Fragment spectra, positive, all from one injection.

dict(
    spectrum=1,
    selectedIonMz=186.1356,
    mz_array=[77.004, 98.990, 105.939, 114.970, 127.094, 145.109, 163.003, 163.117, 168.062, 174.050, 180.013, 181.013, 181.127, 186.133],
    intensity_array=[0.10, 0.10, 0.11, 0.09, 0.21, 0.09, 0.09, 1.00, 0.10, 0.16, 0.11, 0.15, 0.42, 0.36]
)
No annotation. Elutes at 226 s.

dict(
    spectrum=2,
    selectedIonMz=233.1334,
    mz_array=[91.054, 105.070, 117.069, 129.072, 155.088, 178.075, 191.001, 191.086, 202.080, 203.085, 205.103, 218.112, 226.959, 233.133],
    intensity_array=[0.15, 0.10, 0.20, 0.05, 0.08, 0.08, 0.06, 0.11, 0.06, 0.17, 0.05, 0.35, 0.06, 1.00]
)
Ion formula C18H17+; adduct and structure open. This scan alone may not settle the call. Elutes at 239 s.

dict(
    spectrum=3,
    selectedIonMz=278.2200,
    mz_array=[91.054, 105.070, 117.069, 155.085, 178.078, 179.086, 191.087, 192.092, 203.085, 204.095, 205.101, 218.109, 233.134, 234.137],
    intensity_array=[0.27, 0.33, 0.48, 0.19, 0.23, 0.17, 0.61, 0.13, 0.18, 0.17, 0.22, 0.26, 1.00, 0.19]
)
Not annotated. Elutes at 245 s.

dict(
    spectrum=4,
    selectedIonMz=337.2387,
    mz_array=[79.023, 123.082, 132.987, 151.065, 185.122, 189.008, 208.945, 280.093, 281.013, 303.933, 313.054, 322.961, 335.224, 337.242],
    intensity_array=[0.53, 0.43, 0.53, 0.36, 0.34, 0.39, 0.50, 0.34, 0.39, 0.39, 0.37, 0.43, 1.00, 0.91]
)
Tentative composition C20H33O4+. This scan alone may not settle the call. Elutes at 321 s.

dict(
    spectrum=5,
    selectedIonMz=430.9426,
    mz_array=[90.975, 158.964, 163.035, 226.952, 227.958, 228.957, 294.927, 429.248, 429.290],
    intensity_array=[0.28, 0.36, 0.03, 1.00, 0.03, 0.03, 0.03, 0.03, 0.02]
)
Likely inorganic or metal-containing ion. Elutes at 624 s.

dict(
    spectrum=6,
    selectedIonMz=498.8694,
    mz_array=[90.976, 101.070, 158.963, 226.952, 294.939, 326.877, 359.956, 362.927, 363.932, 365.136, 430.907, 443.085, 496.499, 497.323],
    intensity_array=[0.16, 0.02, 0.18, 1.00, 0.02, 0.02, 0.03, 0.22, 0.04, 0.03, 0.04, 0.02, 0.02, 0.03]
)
Likely inorganic or metal-containing ion. Elutes at 625 s.

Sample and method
Instrument: impact
This injection: run type: standard; method: C18 reverse phase, ESI positive, Maxis Impact HD
Dataset: Malawi Legume Study
Tags: Stool, metabolomics
